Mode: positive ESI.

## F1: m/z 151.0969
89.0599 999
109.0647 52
Ion C6H15O4+, likely [M+H]+ of C6H14O4; structure open. Elutes at 878 s. Collision energy 30.
Candidates for C6H14O4 [M+H]+, with the chance of each: Triethylene glycol, OCCOCCOCCO 0.18; none of these 0.82
Peak formulas, by exact mass: 89.0599 = C4H9O2+ (C2H6O2 lost)

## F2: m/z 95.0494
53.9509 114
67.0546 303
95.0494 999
Tentatively Phenol, Oc1ccccc1 (C6H6O, [M+H]+). A better scan would help confirm this. Elutes at 877 s. Collision energy 30.
Candidates for C6H6O [M+H]+, with the chance of each: Phenol, Oc1ccccc1 0.64; bicyclo[2.2.0]hex-5-en-2-one, O=C1CC2C=CC12 0.03; none of these 0.33
Peak formulas, by exact mass: 67.0546 = C5H7+ (CO lost); 95.0494 = precursor

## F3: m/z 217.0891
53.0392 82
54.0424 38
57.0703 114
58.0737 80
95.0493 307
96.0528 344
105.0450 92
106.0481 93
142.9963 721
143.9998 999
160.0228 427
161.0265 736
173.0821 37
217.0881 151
Reads as magnesium adduct ion (MgC4H16N3O4Na+). Elutes at 876 s. Collision energy 30.

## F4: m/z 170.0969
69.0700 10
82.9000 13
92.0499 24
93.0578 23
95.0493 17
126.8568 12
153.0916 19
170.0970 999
Ion formula C12H12N+; adduct and structure open. Elutes at 874 s. Collision energy 30.

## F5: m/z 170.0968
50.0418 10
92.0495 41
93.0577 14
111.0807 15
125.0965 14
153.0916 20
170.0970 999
Ion formula C12H12N+; adduct and structure open. Elutes at 878 s. Collision energy 30.

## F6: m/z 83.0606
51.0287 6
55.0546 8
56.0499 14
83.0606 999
Ion C4H7N2+, likely [M+H]+ of C4H6N2; structure open. Elutes at 876 s. Collision energy 30.
Candidates for C4H6N2 [M+H]+, with the chance of each: Fomepizole, Cc1cn[nH]c1 0.30; 4-methylimidazole, Cc1cnc[nH]1 0.03; none of these 0.67
Peak formulas, by exact mass: 56.0499 = C3H6N+ (HCN lost); 83.0606 = precursor

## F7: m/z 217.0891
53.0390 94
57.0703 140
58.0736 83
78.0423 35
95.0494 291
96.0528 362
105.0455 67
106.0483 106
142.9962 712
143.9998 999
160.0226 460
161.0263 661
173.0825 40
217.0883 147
Reads as magnesium adduct ion (MgC4H16N3O4Na+). Elutes at 873 s. Collision energy 30.

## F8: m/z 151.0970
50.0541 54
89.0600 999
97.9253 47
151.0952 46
Ion C6H15O4+, likely [M+H]+ of C6H14O4; structure open. Elutes at 875 s. Collision energy 30.
Candidates for C6H14O4 [M+H]+, with the chance of each: Triethylene glycol, OCCOCCOCCO 0.39; none of these 0.61
Peak formulas, by exact mass: 89.0600 = C4H9O2+ (C2H6O2 lost); 151.0952 = precursor

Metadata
Species: Homo sapiens
Mass spectrometer: Thermo Q Exactive Plus Orbitrap
Sample metadata: material: jejunum lumen supernatant; method: HILIC, positive mode; time: time point 18; factor: Time point 18
Title: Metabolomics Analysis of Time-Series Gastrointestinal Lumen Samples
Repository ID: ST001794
